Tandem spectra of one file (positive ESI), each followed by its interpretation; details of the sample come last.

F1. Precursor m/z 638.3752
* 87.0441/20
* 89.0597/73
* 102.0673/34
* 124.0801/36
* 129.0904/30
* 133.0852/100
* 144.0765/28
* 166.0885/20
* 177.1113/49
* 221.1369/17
Fragments with one fitting formula: 144.0765 C5H10N3O2+, 89.0597 C4H9O2+, 87.0441 C4H7O2+. Often a marker: 89.0597 (polyethylene glycol unit); isomers are possible. Formula: undetermined. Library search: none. It comes off at 227 s.

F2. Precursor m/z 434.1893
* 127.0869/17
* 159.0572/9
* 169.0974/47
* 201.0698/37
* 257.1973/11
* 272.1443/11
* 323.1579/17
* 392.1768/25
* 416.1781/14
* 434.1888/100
Likely formula C17H31N5O4S2 ([M+H]+, ion C17H32N5O4S2+). This scan alone may not settle the call. It comes off at 33 s.
Peaks:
  434.1888 C17H32N5O4S2+ (precursor)
  416.1781 C17H30N5O3S2+ (H2O lost)
  392.1768 C15H30N5O3S2+ (C2H2O lost)
  323.1579 C12H27N4O2S2+
  272.1443 C12H22N3O2S+
  257.1973 C12H25N4O2+
  169.0974 C8H13N2O2+
  127.0869 C6H11N2O+

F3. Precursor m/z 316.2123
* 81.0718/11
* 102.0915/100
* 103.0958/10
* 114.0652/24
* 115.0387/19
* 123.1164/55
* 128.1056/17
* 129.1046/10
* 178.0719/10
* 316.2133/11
Likely formula C16H29NO5 ([M+H]+, ion C16H30NO5+). It comes off at 143 s.
Chance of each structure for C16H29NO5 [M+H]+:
  COC(=O)CCC(=O)OCCN1C(C)(C)CC(O)CC1(C)C, p=0.11
  CC1(C)CC(OC(=O)CCCC(=O)O)CC(C)(C)N1CCO (in silico), p=0.03
  COC(=O)CCC(=O)OC1CC(C)(C)N(CCO)C(C)(C)C1 (in silico), p=0.03
  something else, p=0.83
Peaks:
  316.2133 C16H30NO5+ (precursor)
  178.0719 C6H12NO5+
  123.1164 C9H15+
  115.0387 C5H7O3+
  102.0915 C5H12NO+

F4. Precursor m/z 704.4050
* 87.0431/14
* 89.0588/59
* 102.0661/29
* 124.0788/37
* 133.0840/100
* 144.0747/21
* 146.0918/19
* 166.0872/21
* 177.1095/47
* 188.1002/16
Fragments with one fitting formula: 146.0918 C5H12N3O2+, 89.0588 C4H9O2+, 87.0431 C4H7O2+. Often a marker: 89.0588 (polyethylene glycol unit); isomers are possible. Formula: undetermined. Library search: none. It comes off at 210 s.

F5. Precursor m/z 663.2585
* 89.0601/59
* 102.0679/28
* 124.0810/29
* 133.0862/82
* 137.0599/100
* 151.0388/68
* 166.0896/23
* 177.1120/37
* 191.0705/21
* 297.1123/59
Best ion formula, uncertain: C40H39O9+. This ion alone may not settle the call. It comes off at 221 s.
Peaks:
  297.1123 C18H17O4+
  191.0705 C11H11O3+
  151.0388 C8H7O3+
  137.0599 C8H9O2+

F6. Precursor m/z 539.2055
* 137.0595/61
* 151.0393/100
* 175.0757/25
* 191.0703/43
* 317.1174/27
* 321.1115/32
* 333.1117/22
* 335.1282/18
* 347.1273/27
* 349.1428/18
Formula candidates: C33H31O7+ 0.79. If right, neutral C33H30O7, [M+H]+. Assuming C33H31O7+: fragment formulas: 349.1428 C22H21O4+, 347.1273 C22H19O4+, 335.1282 C21H19O4+, 333.1117 C21H17O4+, 321.1115 C20H17O4+, 317.1174 C21H17O3+, 191.0703 C11H11O3+, 175.0757 C11H11O2+, 151.0393 C8H7O3+, 137.0595 C8H9O2+. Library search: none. It comes off at 220 s.

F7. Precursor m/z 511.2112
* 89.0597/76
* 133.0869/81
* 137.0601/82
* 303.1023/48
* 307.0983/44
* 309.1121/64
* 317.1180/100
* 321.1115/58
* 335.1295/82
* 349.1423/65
Fragments with one fitting formula: 133.0869 C6H13O3+, 89.0597 C4H9O2+. Often a marker: 133.0869 (polyethylene glycol unit), 89.0597 (polyethylene glycol unit); isomers are possible. Formula: undetermined. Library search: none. It comes off at 230 s.

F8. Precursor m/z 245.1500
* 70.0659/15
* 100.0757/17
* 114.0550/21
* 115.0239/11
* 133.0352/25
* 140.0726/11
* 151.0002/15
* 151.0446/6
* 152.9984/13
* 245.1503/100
Ion formula C11H21N2O4+; adduct and structure open. This scan alone may not settle the call. It comes off at 18 s.

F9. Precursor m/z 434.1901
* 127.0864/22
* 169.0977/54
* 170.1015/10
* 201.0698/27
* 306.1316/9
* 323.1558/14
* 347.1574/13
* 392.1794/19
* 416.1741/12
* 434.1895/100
Likely formula C17H31N5O4S2 ([M+H]+, ion C17H32N5O4S2+). This scan alone may not settle the call. It comes off at 30 s.
Peaks:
  434.1895 C17H32N5O4S2+ (precursor)
  392.1794 C15H30N5O3S2+ (C2H2O lost)
  347.1574 C14H27N4O2S2+ (C3H5NO2 lost)
  306.1316 C12H24N3O2S2+
  169.0977 C8H13N2O2+
  127.0864 C6H11N2O+

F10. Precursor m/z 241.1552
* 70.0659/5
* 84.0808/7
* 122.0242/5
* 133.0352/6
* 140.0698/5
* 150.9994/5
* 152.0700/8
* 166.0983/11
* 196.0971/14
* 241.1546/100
Best ion formula, uncertain: C12H21N2O3+. It comes off at 20 s.
Peaks:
  241.1546 C12H21N2O3+ (precursor)
  196.0971 C10H14NO3+ (C2H7N lost)
  166.0983 C10H14O2+•
  152.0700 C8H10NO2+ (C4H11NO lost)
  140.0698 C7H10NO2+
  122.0242 C6H4NO2+
  84.0808 C5H10N+
  70.0659 C4H8N+

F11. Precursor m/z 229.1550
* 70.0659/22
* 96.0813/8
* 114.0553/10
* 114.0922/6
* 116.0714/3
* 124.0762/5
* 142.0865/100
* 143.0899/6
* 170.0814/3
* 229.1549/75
[M]+ of C11H21N2O3; best candidate, uncertain: Tmap, CC(C(=O)N1CCCC1C(=O)[O-])[N+](C)(C)C. It comes off at 17 s.
Chance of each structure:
  Tmap, CC(C(=O)N1CCCC1C(=O)[O-])[N+](C)(C)C as [M]+, p=0.69
  C[N+](C)(C)CCC(=O)N1CCCC1C(=O)O as [M]+ (in silico), p=0.03
  something else, p=0.28
Peaks:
  229.1549 C11H21N2O3+ (precursor)
  142.0865 C7H12NO2+ (C4H9NO lost)
  124.0762 C7H10NO+
  114.0922 C6H12NO+
  114.0553 C5H8NO2+
  96.0813 C6H10N+
  70.0659 C4H8N+

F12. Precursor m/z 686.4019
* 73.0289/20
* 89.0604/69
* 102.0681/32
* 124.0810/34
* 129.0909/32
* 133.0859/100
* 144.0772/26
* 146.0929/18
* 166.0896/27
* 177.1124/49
Fragments with one fitting formula: 89.0604 C4H9O2+, 73.0289 C3H5O2+. Often a marker: 89.0604 (polyethylene glycol unit); isomers are possible. Formula: undetermined. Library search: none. It comes off at 228 s.

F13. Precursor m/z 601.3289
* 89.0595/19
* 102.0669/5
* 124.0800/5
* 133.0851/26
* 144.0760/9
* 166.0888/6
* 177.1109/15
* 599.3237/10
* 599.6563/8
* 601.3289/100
Fragments with one fitting formula: 144.0760 C5H10N3O2+, 89.0595 C4H9O2+. Often a marker: 89.0595 (polyethylene glycol unit); isomers are possible. Formula: undetermined. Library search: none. It comes off at 180 s.

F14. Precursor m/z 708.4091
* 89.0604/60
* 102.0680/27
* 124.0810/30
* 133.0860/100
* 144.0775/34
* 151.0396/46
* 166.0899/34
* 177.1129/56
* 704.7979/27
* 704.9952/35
Fragments with one fitting formula: 89.0604 C4H9O2+. Often a marker: 89.0604 (polyethylene glycol unit); isomers are possible. Formula: undetermined. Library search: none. It comes off at 231 s.

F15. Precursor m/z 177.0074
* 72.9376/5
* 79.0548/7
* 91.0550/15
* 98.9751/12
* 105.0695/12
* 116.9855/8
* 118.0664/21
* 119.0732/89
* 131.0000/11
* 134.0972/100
Formula: undetermined. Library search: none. It comes off at 37 s.
